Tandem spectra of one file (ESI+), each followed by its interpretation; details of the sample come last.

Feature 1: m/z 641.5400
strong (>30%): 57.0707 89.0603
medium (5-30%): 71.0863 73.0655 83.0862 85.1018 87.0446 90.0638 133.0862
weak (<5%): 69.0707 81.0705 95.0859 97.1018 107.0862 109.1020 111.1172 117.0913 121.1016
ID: Tentatively CCCCCCCCCCCCCCCCCCOCCOCCOCCOCCOCCOCCOCCOCCO or a related isomer (C34H70O9, [M+NH4]+). Likely class: Organooxygen compounds. The selected precursor is its M+1 isotope peak. Estimated probability 0.50. It comes off at 520 s.

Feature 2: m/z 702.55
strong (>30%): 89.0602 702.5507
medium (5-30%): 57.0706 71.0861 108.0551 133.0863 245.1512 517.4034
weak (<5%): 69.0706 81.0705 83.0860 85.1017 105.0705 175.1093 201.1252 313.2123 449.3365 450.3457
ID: Small ions: 133.0863 C6H13O3+, 105.0705 C8H9+, 89.0602 C4H9O2+, 83.0860 C6H11+, 71.0861 C5H11+. Possible markers: 133.0863 (polyethylene glycol unit), 89.0602 (polyethylene glycol unit). Formula: undetermined. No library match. It comes off at 527 s.

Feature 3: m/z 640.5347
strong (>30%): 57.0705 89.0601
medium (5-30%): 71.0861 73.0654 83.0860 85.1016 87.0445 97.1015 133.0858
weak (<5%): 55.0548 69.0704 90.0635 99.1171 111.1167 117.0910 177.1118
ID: Small ions: 133.0858 C6H13O3+, 97.1015 C7H13+, 89.0601 C4H9O2+, 87.0445 C4H7O2+, 85.1016 C6H13+, 83.0860 C6H11+, 73.0654 C4H9O+, 71.0861 C5H11+. Possible markers: 133.0858 (polyethylene glycol unit), 89.0601 (polyethylene glycol unit). Formula: undetermined. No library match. It comes off at 519 s.

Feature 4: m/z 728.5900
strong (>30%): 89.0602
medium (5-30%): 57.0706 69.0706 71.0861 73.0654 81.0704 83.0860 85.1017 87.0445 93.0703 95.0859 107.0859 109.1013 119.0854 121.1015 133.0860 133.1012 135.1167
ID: Small ions: 135.1167 C10H15+, 133.1012 C10H13+, 133.0860 C6H13O3+, 119.0854 C9H11+, 109.1013 C8H13+, 107.0859 C8H11+, 95.0859 C7H11+, 93.0703 C7H9+, 89.0602 C4H9O2+, 87.0445 C4H7O2+, 85.1017 C6H13+, 83.0860 C6H11+, 81.0704 C6H9+, 73.0654 C4H9O+, 71.0861 C5H11+. Possible markers: 133.0860 (polyethylene glycol unit), 89.0602 (polyethylene glycol unit). Formula: undetermined. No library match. It comes off at 528 s.

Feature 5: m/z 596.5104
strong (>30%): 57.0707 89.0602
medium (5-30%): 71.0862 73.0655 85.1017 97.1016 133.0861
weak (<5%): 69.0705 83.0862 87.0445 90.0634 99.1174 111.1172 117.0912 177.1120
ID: Small ions: 133.0861 C6H13O3+, 97.1016 C7H13+, 89.0602 C4H9O2+, 85.1017 C6H13+. Possible markers: 133.0861 (polyethylene glycol unit), 89.0602 (polyethylene glycol unit). Formula: undetermined. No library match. It comes off at 520 s.

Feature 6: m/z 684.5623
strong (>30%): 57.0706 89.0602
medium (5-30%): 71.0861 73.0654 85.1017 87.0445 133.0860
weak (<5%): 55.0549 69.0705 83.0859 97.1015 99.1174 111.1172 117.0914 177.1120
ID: Small ions: 133.0860 C6H13O3+, 89.0602 C4H9O2+, 87.0445 C4H7O2+, 85.1017 C6H13+, 73.0654 C4H9O+, 71.0861 C5H11+. Possible markers: 133.0860 (polyethylene glycol unit), 89.0602 (polyethylene glycol unit). Formula: undetermined. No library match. It comes off at 518 s.

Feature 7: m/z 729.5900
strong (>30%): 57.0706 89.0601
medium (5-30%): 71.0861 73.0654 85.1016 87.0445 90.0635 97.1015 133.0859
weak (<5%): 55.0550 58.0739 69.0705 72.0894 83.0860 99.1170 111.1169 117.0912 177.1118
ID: C38H82NO11+; most likely C38H78O11 as [M+NH4]+. No structure assigned. The selected precursor is its M+1 isotope peak. Estimated probability 0.72. It comes off at 518 s.

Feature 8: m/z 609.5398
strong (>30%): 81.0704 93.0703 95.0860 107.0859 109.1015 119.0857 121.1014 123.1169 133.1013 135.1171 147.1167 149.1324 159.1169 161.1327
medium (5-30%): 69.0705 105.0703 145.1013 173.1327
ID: Small ions: 173.1327 C13H17+, 161.1327 C12H17+, 159.1169 C12H15+, 149.1324 C11H17+, 147.1167 C11H15+, 145.1013 C11H13+, 135.1171 C10H15+, 133.1013 C10H13+, 123.1169 C9H15+, 119.0857 C9H11+, 109.1015 C8H13+, 107.0859 C8H11+, 105.0703 C8H9+, 95.0860 C7H11+, 93.0703 C7H9+, 81.0704 C6H9+, 69.0705 C5H9+. Formula: undetermined. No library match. It comes off at 526 s.

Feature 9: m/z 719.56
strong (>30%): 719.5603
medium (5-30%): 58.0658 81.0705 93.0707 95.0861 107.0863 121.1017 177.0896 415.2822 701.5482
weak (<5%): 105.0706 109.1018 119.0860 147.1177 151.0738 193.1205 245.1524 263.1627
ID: Small ions: 119.0860 C9H11+, 109.1018 C8H13+, 95.0861 C7H11+, 81.0705 C6H9+. Formula: undetermined. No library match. It comes off at 527 s.

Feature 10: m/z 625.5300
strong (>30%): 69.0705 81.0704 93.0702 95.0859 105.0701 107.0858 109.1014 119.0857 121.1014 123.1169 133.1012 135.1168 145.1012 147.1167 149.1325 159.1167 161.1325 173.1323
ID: Small ions: 161.1325 C12H17+, 159.1167 C12H15+, 149.1325 C11H17+, 147.1167 C11H15+, 145.1012 C11H13+, 135.1168 C10H15+, 133.1012 C10H13+, 123.1169 C9H15+, 119.0857 C9H11+, 109.1014 C8H13+, 107.0858 C8H11+, 105.0701 C8H9+, 95.0859 C7H11+, 93.0702 C7H9+, 81.0704 C6H9+, 69.0705 C5H9+. Formula: undetermined. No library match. It comes off at 524 s.

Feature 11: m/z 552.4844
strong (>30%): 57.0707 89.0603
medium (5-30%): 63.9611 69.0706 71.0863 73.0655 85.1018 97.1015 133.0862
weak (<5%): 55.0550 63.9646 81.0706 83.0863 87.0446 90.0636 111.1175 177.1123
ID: Small ions: 133.0862 C6H13O3+, 97.1015 C7H13+, 89.0603 C4H9O2+, 85.1018 C6H13+. Possible markers: 133.0862 (polyethylene glycol unit), 89.0603 (polyethylene glycol unit). Formula: undetermined. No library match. It comes off at 521 s.

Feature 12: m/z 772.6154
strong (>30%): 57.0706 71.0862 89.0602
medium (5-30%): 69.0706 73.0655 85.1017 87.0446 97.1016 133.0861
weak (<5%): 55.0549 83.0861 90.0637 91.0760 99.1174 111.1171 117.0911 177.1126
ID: Small ions: 133.0861 C6H13O3+, 97.1016 C7H13+, 89.0602 C4H9O2+, 87.0446 C4H7O2+, 85.1017 C6H13+. Possible markers: 133.0861 (polyethylene glycol unit), 89.0602 (polyethylene glycol unit). Formula: undetermined. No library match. It comes off at 517 s.

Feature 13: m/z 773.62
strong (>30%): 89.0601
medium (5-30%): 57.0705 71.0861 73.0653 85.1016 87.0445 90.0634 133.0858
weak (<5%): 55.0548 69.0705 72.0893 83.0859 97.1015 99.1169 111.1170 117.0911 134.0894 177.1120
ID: C40H86NO12+; most likely C40H82O12 as [M+NH4]+. No structure assigned. The selected precursor is its M+1 isotope peak. Estimated probability 0.72. It comes off at 517 s.

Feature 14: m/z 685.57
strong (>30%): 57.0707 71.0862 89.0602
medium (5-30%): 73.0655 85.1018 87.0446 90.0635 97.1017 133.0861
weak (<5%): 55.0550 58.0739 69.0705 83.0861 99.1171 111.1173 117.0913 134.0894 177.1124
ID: Small ions: 133.0861 C6H13O3+, 97.1017 C7H13+, 89.0602 C4H9O2+, 87.0446 C4H7O2+, 85.1018 C6H13+. Possible markers: 133.0861 (polyethylene glycol unit), 89.0602 (polyethylene glycol unit). Formula: undetermined. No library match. It comes off at 519 s.

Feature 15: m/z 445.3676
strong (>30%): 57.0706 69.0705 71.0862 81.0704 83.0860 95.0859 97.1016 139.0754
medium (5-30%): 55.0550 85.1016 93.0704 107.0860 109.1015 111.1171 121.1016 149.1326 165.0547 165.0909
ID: Small ions: 149.1326 C11H17+, 111.1171 C8H15+, 109.1015 C8H13+, 107.0860 C8H11+, 97.1016 C7H13+, 95.0859 C7H11+, 93.0704 C7H9+, 85.1016 C6H13+, 83.0860 C6H11+, 81.0704 C6H9+, 71.0862 C5H11+. Formula: undetermined. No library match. It comes off at 521 s.

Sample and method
Organism or sample type: Euphorbiaceae
MS platform: Q-Exactive Plus
Preparation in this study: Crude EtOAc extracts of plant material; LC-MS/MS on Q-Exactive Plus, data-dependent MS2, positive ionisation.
Material: plant crude extract
Method: Q-Exactive Plus, ddMS2, positive mode
Setting: New Caledonia
Extract: ethyl acetate
Data set: New Caledonian Euphorbiaceae part2
Repository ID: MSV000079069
